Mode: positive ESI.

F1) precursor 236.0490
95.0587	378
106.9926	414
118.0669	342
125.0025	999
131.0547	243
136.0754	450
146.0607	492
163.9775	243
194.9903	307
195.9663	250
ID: Tentative formulas, best first: C10H10N3O2S+ (score 0.11, explains 60%). Eluted at 5.3 min.

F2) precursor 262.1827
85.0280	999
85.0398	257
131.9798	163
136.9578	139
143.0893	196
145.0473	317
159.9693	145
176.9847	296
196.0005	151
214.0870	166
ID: No confident match or formula. Eluted at 4.7 min.

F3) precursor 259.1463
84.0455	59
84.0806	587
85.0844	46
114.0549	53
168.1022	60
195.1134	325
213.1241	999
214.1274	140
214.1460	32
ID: Low-mass fragments fit 84.0806 C5H10N+, 84.0455 C4H6NO+. Often a marker: 84.0806 (lysine or pipecolate immonium); isomers are possible. Eluted at 2.3 min.

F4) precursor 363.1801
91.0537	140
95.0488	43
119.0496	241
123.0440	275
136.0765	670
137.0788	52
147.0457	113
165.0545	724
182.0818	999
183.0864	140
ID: Unknown. Eluted at 2.4 min.

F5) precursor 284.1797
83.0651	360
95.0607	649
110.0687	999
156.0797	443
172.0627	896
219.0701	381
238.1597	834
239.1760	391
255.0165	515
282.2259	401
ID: Unknown. Eluted at 1.3 min.

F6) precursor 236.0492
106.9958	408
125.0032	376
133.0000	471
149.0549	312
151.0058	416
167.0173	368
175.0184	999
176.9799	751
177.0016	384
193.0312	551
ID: No confident match or formula. Eluted at 4.0 min.

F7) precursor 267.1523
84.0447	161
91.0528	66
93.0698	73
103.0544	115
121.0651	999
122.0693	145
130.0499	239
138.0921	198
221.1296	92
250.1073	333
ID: Tentative formulas, best first: C17H19N2O+ (score 0.78, explains 54%). The first would be C17H18N2O as [M+H]+. If C17H19N2O+: assigned ions: 138.0921 C8H12NO+, 121.0651 C8H9O+, 103.0544 C8H7+, 93.0698 C7H9+, 91.0528 C7H7+, 84.0447 C4H6NO+. Eluted at 5.8 min.

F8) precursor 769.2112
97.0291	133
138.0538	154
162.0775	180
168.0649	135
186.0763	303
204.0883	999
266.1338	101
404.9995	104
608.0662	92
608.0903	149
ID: Unassigned. Eluted at 0.9 min.

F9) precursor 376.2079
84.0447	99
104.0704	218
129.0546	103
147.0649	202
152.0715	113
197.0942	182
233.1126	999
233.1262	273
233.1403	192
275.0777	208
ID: Low-mass fragments fit 104.0704 C4H10NO2+. Eluted at 1.5 min.

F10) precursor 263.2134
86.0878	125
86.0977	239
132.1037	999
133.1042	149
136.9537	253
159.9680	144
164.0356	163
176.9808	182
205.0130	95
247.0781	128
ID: Low-mass fragments fit 86.0977 C5H12N+. Often a marker: 86.0977 (leucine or isoleucine immonium); isomers are possible. Eluted at 2.4 min.

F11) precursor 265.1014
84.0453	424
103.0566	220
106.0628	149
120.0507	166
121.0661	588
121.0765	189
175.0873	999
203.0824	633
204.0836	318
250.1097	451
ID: Tentative formulas, best first: C13H17N2O2S+ (score 0.23, explains 78%). Low-mass fragments fit 84.0453 C4H6NO+. Often a marker: 84.0453 (glutamate or glutamine fragment); isomers are possible. Eluted at 5.8 min.

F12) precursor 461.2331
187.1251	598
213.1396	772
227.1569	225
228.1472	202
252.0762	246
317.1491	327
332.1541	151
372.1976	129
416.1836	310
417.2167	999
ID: Tentative formulas, best first: C24H33N2O7+ (score 0.09, explains 93%). Eluted at 5.2 min.

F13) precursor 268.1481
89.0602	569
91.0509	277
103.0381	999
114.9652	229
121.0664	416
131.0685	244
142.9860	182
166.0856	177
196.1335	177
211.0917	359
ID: Low-mass fragments fit 103.0381 C4H7O3+, 89.0602 C4H9O2+. Often a marker: 89.0602 (polyethylene glycol unit); isomers are possible. Eluted at 6.3 min.

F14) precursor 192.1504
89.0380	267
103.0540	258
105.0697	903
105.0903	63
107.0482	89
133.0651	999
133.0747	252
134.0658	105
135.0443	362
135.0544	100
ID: Neutral losses: C3H9N to 133.0747. Eluted at 5.5 min.

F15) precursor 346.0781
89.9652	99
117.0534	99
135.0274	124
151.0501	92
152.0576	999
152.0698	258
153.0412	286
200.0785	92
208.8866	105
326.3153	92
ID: Low-mass fragments fit 117.0534 C5H9O3+. Eluted at 3.4 min.
